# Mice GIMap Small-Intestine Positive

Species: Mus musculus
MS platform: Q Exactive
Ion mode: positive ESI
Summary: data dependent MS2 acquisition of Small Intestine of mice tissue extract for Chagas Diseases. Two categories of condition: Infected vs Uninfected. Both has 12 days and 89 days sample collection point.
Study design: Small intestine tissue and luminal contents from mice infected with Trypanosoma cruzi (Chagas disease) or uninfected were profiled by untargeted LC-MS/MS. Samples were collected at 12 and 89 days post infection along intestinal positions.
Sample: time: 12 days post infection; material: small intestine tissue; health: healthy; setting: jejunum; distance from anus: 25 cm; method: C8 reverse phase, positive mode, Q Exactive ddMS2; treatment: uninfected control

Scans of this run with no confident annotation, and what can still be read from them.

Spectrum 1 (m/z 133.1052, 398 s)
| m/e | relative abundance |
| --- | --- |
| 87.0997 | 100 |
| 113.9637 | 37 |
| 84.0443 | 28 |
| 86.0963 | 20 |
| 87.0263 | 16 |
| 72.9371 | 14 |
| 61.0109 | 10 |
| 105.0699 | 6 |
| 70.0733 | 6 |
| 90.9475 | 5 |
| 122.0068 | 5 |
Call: Precursor loses CH2O2 to 87.0997.

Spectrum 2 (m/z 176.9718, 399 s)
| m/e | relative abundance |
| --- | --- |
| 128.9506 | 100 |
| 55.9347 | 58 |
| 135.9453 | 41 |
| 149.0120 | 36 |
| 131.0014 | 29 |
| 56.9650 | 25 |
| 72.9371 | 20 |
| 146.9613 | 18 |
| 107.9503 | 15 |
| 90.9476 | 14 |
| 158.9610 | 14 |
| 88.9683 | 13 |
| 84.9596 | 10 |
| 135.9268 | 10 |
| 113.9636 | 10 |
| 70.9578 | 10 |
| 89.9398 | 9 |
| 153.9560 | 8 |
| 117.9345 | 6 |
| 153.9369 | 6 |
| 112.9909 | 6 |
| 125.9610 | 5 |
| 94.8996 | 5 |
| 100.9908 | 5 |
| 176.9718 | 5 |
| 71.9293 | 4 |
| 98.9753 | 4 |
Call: Likely inorganic or metal-containing ion.

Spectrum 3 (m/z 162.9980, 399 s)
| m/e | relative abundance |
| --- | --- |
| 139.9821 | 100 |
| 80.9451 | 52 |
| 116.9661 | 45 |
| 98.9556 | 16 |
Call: Likely inorganic or metal-containing ion.

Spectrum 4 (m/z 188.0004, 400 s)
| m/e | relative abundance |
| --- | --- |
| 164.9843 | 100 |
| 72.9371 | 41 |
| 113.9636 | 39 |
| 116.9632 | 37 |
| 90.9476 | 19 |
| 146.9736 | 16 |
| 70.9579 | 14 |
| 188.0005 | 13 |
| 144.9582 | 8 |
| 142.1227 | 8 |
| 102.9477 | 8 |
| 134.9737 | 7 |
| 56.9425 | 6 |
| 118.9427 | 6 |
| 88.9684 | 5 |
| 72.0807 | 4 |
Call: Likely inorganic or metal-containing ion.

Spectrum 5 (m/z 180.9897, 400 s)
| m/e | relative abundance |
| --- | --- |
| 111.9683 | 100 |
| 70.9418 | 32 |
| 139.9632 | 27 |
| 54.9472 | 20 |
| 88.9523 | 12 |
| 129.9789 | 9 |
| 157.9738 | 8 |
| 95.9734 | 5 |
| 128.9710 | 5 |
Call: Likely inorganic or metal-containing ion.

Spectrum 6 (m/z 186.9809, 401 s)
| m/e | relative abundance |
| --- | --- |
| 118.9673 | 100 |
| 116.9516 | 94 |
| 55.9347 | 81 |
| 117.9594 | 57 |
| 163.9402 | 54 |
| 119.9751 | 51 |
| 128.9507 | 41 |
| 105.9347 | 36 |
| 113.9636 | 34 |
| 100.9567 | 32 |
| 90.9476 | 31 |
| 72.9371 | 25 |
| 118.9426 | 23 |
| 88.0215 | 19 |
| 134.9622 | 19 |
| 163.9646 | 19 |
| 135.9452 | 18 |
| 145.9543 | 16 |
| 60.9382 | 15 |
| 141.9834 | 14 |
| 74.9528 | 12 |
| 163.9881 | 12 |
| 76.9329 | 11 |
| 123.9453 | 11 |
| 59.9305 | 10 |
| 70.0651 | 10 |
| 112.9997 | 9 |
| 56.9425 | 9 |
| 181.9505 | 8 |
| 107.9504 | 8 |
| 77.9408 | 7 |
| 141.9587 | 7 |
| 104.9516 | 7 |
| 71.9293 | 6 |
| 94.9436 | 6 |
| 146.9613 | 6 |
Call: Likely inorganic or metal-containing ion.

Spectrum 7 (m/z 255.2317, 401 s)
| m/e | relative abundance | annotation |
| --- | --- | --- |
| 117.9585 | 100 |  |
| 69.0699 | 68 | C5H9+ |
| 81.0698 | 57 | C6H9+ |
| 57.0702 | 56 | C4H9+ |
| 55.0545 | 53 | C4H7+ |
| 83.0854 | 51 | C6H11+ |
| 113.9636 | 43 |  |
| 95.0854 | 42 | C7H11+ |
| 93.0698 | 39 | C7H9+ |
| 219.2106 | 39 | C16H27+ (loss of 2 H2O) |
| 140.9743 | 33 |  |
| 71.0856 | 31 | C5H11+ |
| 72.9371 | 29 |  |
| 107.0853 | 26 | C8H11+ |
| 67.0543 | 26 | C5H7+ |
| 121.1011 | 26 | C9H13+ |
| 130.1590 | 24 |  |
| 97.1011 | 23 | C7H13+ |
| 135.1168 | 23 | C10H15+ |
| 90.9476 | 22 |  |
| 186.0215 | 22 |  |
| 79.0542 | 22 | C6H7+ |
| 158.9850 | 21 |  |
| 97.0648 | 21 | C6H9O+ |
| 109.1011 | 20 | C8H13+ |
| 208.8832 | 19 |  |
| 213.9218 | 18 |  |
| 105.0700 | 17 | C8H9+ |
| 84.9597 | 15 |  |
| 255.2328 | 10 | C16H31O2+ precursor |
| 139.1118 | 10 | C9H15O+ |
| 186.0071 | 9 |  |
| 170.0260 | 9 |  |
| 149.1327 | 8 |  |
| 111.0806 | 8 | C7H11O+ |
| 131.9742 | 8 |  |
Call: Ion formula C16H31O2+; adduct and structure open. Likely class: Fatty Acyls.

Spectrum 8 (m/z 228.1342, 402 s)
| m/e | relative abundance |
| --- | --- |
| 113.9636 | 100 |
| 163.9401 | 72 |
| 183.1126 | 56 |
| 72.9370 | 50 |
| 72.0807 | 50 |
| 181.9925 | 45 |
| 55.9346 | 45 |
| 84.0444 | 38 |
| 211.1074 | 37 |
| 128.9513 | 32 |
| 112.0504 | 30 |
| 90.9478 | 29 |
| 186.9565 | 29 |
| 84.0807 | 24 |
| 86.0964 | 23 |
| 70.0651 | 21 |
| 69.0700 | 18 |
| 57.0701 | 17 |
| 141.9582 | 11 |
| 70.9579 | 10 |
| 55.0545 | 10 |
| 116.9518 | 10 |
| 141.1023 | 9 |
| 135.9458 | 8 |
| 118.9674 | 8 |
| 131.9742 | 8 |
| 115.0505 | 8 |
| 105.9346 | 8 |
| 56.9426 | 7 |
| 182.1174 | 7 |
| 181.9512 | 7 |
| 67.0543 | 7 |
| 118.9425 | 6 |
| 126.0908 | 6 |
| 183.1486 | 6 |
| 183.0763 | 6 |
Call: Ion formula C10H18N3O3+; adduct and structure open. A better scan would help confirm this.

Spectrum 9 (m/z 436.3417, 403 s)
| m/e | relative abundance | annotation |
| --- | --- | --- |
| 149.0233 | 100 | C8H5O3+ |
| 71.0856 | 16 | C5H11+ |
| 167.0337 | 13 | C8H7O4+ |
| 57.0702 | 11 | C4H9+ |
Call: Likely formula C26H42O4 ([M+NH4]+, ion C26H46NO4+). Likely class: Benzene and substituted derivatives.
Possible structures for C26H42O4 [M+NH4]+ (probability): Dinonyl phthalate, CCCCCCCCCOC(=O)c1ccccc1C(=O)OCCCCCCCCC: 11%; Octyl decyl phthalate, CCCCCCCCCCOC(=O)c1ccccc1C(=O)OCCCCCCCC: 5%; 1-O-heptyl 2-O-undecyl benzene-1,2-dicarboxylate, CCCCCCCCCCCOC(=O)c1ccccc1C(=O)OCCCCCCC: 4%; bis(2-ethylheptyl) benzene-1,2-dicarboxylate, CCCCCC(CC)COC(=O)c1ccccc1C(=O)OCC(CC)CCCCC: 3%; not listed: 77%

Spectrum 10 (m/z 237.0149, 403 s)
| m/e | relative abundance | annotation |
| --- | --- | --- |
| 237.0152 | 100 | C10H9N2OS2+ precursor |
| 177.0117 | 73 | C8H5N2OS+ (loss of C2H4S) |
| 61.0109 | 58 | C2H5S+ |
| 152.0164 | 44 | C7H6NOS+ (loss of C3H3NS) |
| 86.0058 | 17 | C3H4NS+ |
| 193.9729 | 12 |  |
| 191.0274 | 8 | C9H7N2OS+ (loss of CH2S) |
| 213.9411 | 5 |  |
| 164.0164 | 4 | C8H6NOS+ (loss of C2H3NS) |
| 213.9225 | 4 |  |
| 195.9299 | 3 |  |
Call: [M+H]+ of C10H8N2OS2; best candidate, uncertain: 2-(4,5-dihydro-1,3-thiazol-2-yl)-1,3-benzothiazol-6-ol, Oc1ccc2nc(C3=NCCS3)sc2c1. Likely class: Benzothiazoles.
Possible structures for C10H8N2OS2 [M+H]+ (probability): 2-(4,5-dihydro-1,3-thiazol-2-yl)-1,3-benzothiazol-6-ol, Oc1ccc2nc(C3=NCCS3)sc2c1: 51%; 2-(4,5-dihydro-1,3-thiazol-2-yl)-1,2-benzothiazol-3-one, O=c1c2ccccc2sn1C1=NCCS1: 4%; 2-(4,5-dihydro-1,3-thiazol-2-yl)-1,3-benzothiazol-4-ol, Oc1cccc2sc(C3=NCCS3)nc12: 4%; not listed: 41%

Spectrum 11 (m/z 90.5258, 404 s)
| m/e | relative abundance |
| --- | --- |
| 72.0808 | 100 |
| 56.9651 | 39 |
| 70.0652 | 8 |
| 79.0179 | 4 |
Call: No annotation.

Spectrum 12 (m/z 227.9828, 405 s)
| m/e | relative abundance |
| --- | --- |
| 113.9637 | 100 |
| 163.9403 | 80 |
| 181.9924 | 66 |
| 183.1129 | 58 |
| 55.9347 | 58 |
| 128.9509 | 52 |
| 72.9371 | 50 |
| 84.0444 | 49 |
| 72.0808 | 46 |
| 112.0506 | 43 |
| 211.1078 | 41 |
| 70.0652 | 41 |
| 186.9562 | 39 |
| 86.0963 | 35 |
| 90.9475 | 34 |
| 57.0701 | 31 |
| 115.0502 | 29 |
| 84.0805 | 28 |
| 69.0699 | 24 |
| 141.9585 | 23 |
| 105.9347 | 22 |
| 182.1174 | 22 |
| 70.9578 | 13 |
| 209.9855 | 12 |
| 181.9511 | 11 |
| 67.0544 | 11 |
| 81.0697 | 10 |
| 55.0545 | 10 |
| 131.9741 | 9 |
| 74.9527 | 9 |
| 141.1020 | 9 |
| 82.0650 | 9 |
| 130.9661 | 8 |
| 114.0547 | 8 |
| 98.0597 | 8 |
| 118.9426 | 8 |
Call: Likely inorganic or metal-containing ion.

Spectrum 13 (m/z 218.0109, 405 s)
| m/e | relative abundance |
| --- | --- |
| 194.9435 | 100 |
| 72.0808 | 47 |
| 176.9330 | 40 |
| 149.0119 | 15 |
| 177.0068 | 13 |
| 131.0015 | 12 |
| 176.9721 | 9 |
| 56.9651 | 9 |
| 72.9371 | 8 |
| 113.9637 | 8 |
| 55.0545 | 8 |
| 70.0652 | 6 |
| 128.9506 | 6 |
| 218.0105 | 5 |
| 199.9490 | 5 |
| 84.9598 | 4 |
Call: Low-mass fragments fit 55.0545 C4H7+.

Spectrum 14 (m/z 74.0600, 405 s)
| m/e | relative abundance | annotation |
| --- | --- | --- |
| 74.0600 | 100 | C3H8NO+ precursor |
| 56.0498 | 92 | C3H6N+ (loss of H2O) |
| 57.0337 | 38 | C3H5O+ (loss of NH3) |
Call: [M+H]+ of C3H7NO; best candidate, uncertain: Aminoacetone, CC(=O)CN.
Possible structures for C3H7NO [M+H]+ (probability): Aminoacetone, CC(=O)CN: 52%; not listed: 48%

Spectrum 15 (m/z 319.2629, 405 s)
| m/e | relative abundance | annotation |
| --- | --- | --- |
| 319.2627 | 100 | C21H35O2+ precursor |
| 93.0698 | 44 | C7H9+ |
| 81.0698 | 40 | C6H9+ |
| 121.1010 | 34 | C9H13+ |
| 67.0543 | 34 | C5H7+ |
| 95.0855 | 32 | C7H11+ |
| 79.0543 | 26 | C6H7+ |
| 107.0855 | 26 | C8H11+ |
| 287.2366 | 26 | C20H31O+ (loss of CH4O) |
| 119.0855 | 24 | C9H11+ |
| 105.0699 | 24 | C8H9+ |
| 254.8435 | 23 |  |
| 91.0542 | 22 | C7H7+ |
| 133.1010 | 21 | C10H13+ |
| 135.1168 | 18 | C10H15+ |
| 198.8543 | 16 |  |
| 147.1168 | 14 | C11H15+ |
| 269.2261 | 13 | C20H29+ (loss of CH6O2) |
| 272.8544 | 12 |  |
| 69.0700 | 12 | C5H9+ |
| 109.1010 | 12 | C8H13+ |
| 161.1325 | 12 | C12H17+ |
| 131.0855 | 11 | C10H11+ |
| 55.0546 | 10 | C4H7+ |
| 235.1682 | 9 | C15H23O2+ (loss of C6H12) |
| 203.1789 | 9 | C15H23+ |
| 117.0695 | 8 | C9H9+ |
| 163.1485 | 8 | C12H19+ |
| 245.2261 | 8 | C18H29+ (loss of C3H6O2) |
| 145.1012 | 8 | C11H13+ |
| 175.1480 | 7 | C13H19+ |
| 191.1792 | 7 | C14H23+ |
| 83.0853 | 7 | C6H11+ |
| 177.1636 | 7 | C13H21+ |
| 203.1429 | 7 | C14H19O+ |
| 161.0961 | 6 | C11H13O+ |
Call: A weak lead: FA 20:3;O methyl ester, C21H36O3, [M+H-H2O]+.
